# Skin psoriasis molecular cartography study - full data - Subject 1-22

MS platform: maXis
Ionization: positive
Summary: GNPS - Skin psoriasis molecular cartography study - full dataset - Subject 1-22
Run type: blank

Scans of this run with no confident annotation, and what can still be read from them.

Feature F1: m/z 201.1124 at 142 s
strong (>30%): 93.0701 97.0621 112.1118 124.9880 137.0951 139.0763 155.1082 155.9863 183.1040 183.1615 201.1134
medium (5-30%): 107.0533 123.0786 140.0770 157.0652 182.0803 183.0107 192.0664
Best ion formula, uncertain: C10H17O4+.

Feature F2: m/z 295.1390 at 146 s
strong (>30%): 103.0395 [C4H7O3+ (loss of C8H16O5)] 191.0925 [C8H15O5+ (loss of C4H8O3)]
medium (5-30%): 133.0863 [C6H13O3+ (loss of C6H10O5)] 147.0639 [C6H11O4+ (loss of C6H12O4)] 163.0968 [C7H15O4+ (loss of C5H8O4)] 219.1244 239.1500 [C10H23O6+ (loss of C2O2)] 277.1203
weak (<5%): 89.0599 [C4H9O2+] 104.0435 119.0710 [C5H11O3+ (loss of C7H12O5)] 121.0472 147.1176 148.0686 165.0737 180.0978 249.1393 250.1348
Best ion formula, uncertain: C12H23O8+. Another ion of the same compound would help confirm this.

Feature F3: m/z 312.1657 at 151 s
strong (>30%): 113.0600 [C6H9O2+ (loss of C6H17NO6)] 219.1253 249.1332 [C11H21O6+ (loss of CH5NO2)] 295.1400 [C12H23O8+ (loss of NH3)]
medium (5-30%): 103.0382 [C4H7O3+] 131.0712 [C6H11O3+ (loss of C6H15NO5)] 147.0643 [C6H11O4+ (loss of C6H15NO4)] 155.0746 165.0801 175.0979 [C11H13NO+•] 223.1155 231.1223 [C11H19O5+ (loss of CH7NO3)] 240.1642 250.1371 277.1308 296.1462 310.1679 312.1682 [C12H26NO8+ precursor]
Likely formula C12H22O8 ([M+NH4]+, ion C12H26NO8+). This scan alone may not settle the call.
Candidates for C12H22O8 [M+NH4]+, with the chance of each: O=CCOCCOCCOCCOCCOCC(=O)O: 0.24; CC(=O)OCCOCCOCCOCCOCC(=O)O: 0.05; other: 0.71

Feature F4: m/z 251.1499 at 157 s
strong (>30%): 117.0545 [C5H9O3+ (loss of C6H14O3)] 251.1503 [C11H23O6+ precursor]
medium (5-30%): 77.0585 [C3H9O2+ (loss of C8H14O4)] 101.0583 102.0910 103.0765 115.0732 117.0917 [C6H13O2+ (loss of C5H10O4)] 118.0584 131.0699 [C6H11O3+ (loss of C5H12O3)] 135.0652 [C5H11O4+ (loss of C6H12O2)] 135.1006 [C6H15O3+ (loss of C5H8O3)] 161.1207 175.0974 [C8H15O4+ (loss of C3H8O2)] 189.0903 205.1422 [C10H21O4+ (loss of CH2O2)] 233.1395 [C11H21O5+ (loss of H2O)] 235.1132
Likely formula C11H22O6 ([M+H]+, ion C11H23O6+). This scan alone may not settle the call.

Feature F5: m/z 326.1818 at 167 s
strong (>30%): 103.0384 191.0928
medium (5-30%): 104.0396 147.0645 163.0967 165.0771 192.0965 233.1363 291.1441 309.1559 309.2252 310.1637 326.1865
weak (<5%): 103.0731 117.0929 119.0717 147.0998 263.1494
Neutral losses: NH3 to 309.1559, H2O + NH3 to 291.1441. By mass alone: 103.0384 C4H7O3+. Formula candidates: C13H28NO8+ (score 0.32, explains 79%).

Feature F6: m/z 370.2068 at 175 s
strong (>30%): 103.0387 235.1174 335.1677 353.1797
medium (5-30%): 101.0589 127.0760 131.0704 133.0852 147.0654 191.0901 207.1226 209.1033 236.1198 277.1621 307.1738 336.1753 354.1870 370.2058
Neutral losses: NH3 to 353.1797, H2O + NH3 to 335.1677. Formula candidates: C15H32NO9+ (score 0.89, explains 90%). If right, neutral C15H28O9, [M+NH4]+. Assuming C15H32NO9+: main product ions: 353.1797 C15H29O9+, 335.1677 C15H27O8+, 307.1738 C14H27O7+, 235.1174 C10H19O6+, 209.1033 C8H17O6+, 207.1226 C9H19O5+, 191.0901 C8H15O5+, 147.0654 C6H11O4+, 133.0852 C6H13O3+, 131.0704 C6H11O3+, 127.0760 C7H11O2+, 103.0387 C4H7O3+, 101.0589 C5H9O2+.

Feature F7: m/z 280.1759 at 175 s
strong (>30%): 115.0750 [C6H11O2+ (loss of C6H15NO4)] 131.0696 [C6H11O3+ (loss of C6H15NO3)] 263.1485 [C12H23O6+ (loss of NH3)] 265.1638
medium (5-30%): 103.0742 [C5H11O2+ (loss of C7H15NO4)] 133.0861 [C6H13O3+ (loss of C6H13NO3)] 189.1110 [C9H17O4+ (loss of C3H9NO2)] 191.1281 [C9H19O4+ (loss of C3H7NO2)] 219.1597 [C11H23O4+ (loss of CH3NO2)] 280.1746 [C12H26NO6+ precursor]
weak (<5%): 117.0928 134.0890 175.1311 264.1507
Likely formula C12H22O6 ([M+NH4]+, ion C12H26NO6+).

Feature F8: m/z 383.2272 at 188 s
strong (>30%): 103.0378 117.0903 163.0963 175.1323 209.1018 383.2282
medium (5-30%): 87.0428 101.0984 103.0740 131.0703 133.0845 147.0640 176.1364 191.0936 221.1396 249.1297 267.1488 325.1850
By mass alone: 103.0378 C4H7O3+, 87.0428 C4H7O2+.

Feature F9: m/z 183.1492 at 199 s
strong (>30%): 156.1386 [C9H18NO+ (loss of HCN)] 183.1498 [C10H19N2O+ precursor]
medium (5-30%): 100.0750 [C5H10NO+ (loss of C5H9N)] 157.1416
weak (<5%): 165.0927
Best ion formula, uncertain: C10H19N2O+. This spectrum alone may not be enough to confirm it.

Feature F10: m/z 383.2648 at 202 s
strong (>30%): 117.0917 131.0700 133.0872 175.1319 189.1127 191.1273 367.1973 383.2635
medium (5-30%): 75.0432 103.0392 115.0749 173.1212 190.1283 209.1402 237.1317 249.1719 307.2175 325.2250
By mass alone: 117.0917 C6H13O2+, 103.0392 C4H7O3+, 75.0432 C3H7O2+.

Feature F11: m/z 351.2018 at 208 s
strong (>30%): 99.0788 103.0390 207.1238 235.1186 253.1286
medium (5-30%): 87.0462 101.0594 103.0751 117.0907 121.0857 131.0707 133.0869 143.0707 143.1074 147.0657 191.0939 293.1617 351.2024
Formula candidates: C16H31O8+ (score 0.76, explains 71%); C17H27N4O4+ (score 0.24, explains 91%). If right, neutral C16H30O8, [M+H]+. Assuming C16H31O8+: fragment formulas: 253.1286 C10H21O7+, 235.1186 C10H19O6+, 207.1238 C9H19O5+, 147.0657 C6H11O4+, 143.1074 C8H15O2+, 143.0707 C7H11O3+, 133.0869 C6H13O3+, 131.0707 C6H11O3+, 121.0857 C5H13O3+, 117.0907 C6H13O2+, 103.0751 C5H11O2+, 103.0390 C4H7O3+, 101.0594 C5H9O2+.

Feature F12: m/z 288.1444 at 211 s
strong (>30%): 123.1170 [C9H15+ (loss of C4H7NO6)]
medium (5-30%): 83.0485 [C5H7O+] 114.0553 [C5H8NO2+ (loss of C8H14O4)] 124.1202 170.1190 201.0753 [C9H13O5+ (loss of C4H9NO)] 288.1453 [C13H22NO6+ precursor]
weak (<5%): 148.0239 [C4H6NO5+ (loss of C9H16O)]
Best ion formula, uncertain: C13H22NO6+.

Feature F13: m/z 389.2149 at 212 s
strong (>30%): 317.1942 389.2154 [C17H34NaO8+ precursor]
medium (5-30%): 318.1974
weak (<5%): 315.1759 [C14H28NaO6+ (loss of C3H6O2)] 387.2008 387.2332
Best ion formula, uncertain: C17H34NaO8+.
Candidates for C17H34O8 [M+Na]+, with the chance of each: CCCCOCCOCCOCCOCCOCCOCCC(=O)O: 0.37; other: 0.63

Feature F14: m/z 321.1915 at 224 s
strong (>30%): 99.0796 [C6H11O+] 103.0394 [C4H7O3+] 147.0650 [C6H11O4+ (loss of C9H18O3)] 157.1225 [C9H17O2+ (loss of C6H12O5)]
medium (5-30%): 100.0823 101.0974 102.1003 107.0700 [C4H11O3+] 115.0751 [C6H11O2+] 119.0705 [C5H11O3+] 131.0708 [C6H11O3+ (loss of C9H18O4)] 158.1258 165.0738 205.1086 223.1181 [C9H19O6+ (loss of C6H10O)] 224.1210 277.1748 321.1868 [C15H29O7+ precursor]
Best ion formula, uncertain: C15H29O7+.

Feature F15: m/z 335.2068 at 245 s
strong (>30%): 99.0807 [C6H11O+] 157.1226 [C9H17O2+ (loss of C7H14O5)]
medium (5-30%): 101.0946 103.0392 [C4H7O3+] 115.0763 [C6H11O2+] 158.1278 161.0807 [C7H13O4+ (loss of C9H18O3)] 219.1276 237.1332 [C10H21O6+ (loss of C6H10O)] 335.2087 [C16H31O7+ precursor]
weak (<5%): 81.0702 100.0849 117.0898 175.1303 215.1676
Likely formula C16H30O7 ([M+H]+, ion C16H31O7+).

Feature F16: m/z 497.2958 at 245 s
strong (>30%): 103.0388 [C4H7O3+] 117.0918 [C6H13O2+] 131.0697 [C6H11O3+] 133.0855 [C6H13O3+] 157.1226 [C9H17O2+] 341.1795 [C14H29O9+ (loss of C9H16O2)]
medium (5-30%): 99.0803 [C6H11O+] 147.0646 [C6H11O4+] 175.1342 177.1122 [C8H17O4+] 189.1124 [C9H17O4+] 191.0919 [C8H15O5+] 191.1306 235.1227 237.1321 [C10H21O6+] 247.1581 305.1953 [C15H29O6+ (loss of C8H16O5)] 483.2820 [C22H43O11+ (loss of CH2)]
Likely formula C23H44O11 ([M+H]+, ion C23H45O11+). Class: Carboxylic acids and derivatives.

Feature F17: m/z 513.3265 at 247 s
strong (>30%): 103.0388 [C4H7O3+] 117.0907 [C6H13O2+] 175.1333 [C9H19O3+] 233.1750 [C12H25O4+] 513.3245 [C24H49O11+ precursor]
medium (5-30%): 115.0746 [C6H11O2+] 117.0548 [C5H9O3+] 133.0847 [C6H13O3+] 147.0637 173.1160 [C9H17O3+] 176.1387 205.1060 [C9H17O5+] 223.1175 [C9H19O6+] 251.1850 [C12H27O5+] 281.1595 [C12H25O7+] 291.2156 [C15H31O5+] 339.2003 [C15H31O8+ (loss of C9H18O3)] 341.1797 [C14H29O9+ (loss of C10H20O2)]
Likely formula C24H48O11 ([M+H]+, ion C24H49O11+).

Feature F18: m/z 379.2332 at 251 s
strong (>30%): 99.0804 [C6H11O+] 157.1229 [C9H17O2+]
medium (5-30%): 101.0944 103.0383 [C4H7O3+] 131.0714 [C6H11O3+] 147.0666 158.1246 205.1058 [C9H17O5+ (loss of C9H18O3)] 215.1252 215.1650 [C12H23O3+ (loss of C6H12O5)] 223.1187 [C9H19O6+ (loss of C9H16O2)] 263.1537 379.2281 [C18H35O8+ precursor]
weak (<5%): 115.0756 [C6H11O2+] 117.0882 216.1306 281.1551
Likely formula C18H34O8 ([M+H]+, ion C18H35O8+).

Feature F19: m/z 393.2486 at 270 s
strong (>30%): 99.0800 [C6H11O+] 157.1223 [C9H17O2+]
medium (5-30%): 101.0963 [C6H13O+] 103.0388 [C4H7O3+] 115.0753 [C6H11O2+] 158.1268 161.0795 [C7H13O4+] 175.1331 [C9H19O3+] 215.1639 [C12H23O3+ (loss of C7H14O5)] 219.1241 [C10H19O5+ (loss of C9H18O3)]
weak (<5%): 100.0844 117.0900 [C6H13O2+] 237.1324 393.2446 [C19H37O8+ precursor]
Likely formula C19H36O8 ([M+H]+, ion C19H37O8+).

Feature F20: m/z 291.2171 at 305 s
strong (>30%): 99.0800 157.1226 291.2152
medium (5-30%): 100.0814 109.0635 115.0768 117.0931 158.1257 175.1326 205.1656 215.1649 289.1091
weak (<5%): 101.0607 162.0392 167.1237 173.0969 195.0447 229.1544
Formula candidates: C15H31O5+ (score 0.69, explains 44%). If right, neutral C15H30O5, [M+H]+. Assuming C15H31O5+: assigned ions: 215.1649 C12H23O3+, 175.1326 C9H19O3+, 157.1226 C9H17O2+, 109.0635 C7H9O+, 101.0607 C5H9O2+, 99.0800 C6H11O+.

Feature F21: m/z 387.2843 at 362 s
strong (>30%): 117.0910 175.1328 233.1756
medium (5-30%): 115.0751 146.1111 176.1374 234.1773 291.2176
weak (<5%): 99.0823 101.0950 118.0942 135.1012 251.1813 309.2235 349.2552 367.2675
Formula candidates: C20H39N2O5+ (score 0.47, explains 62%).
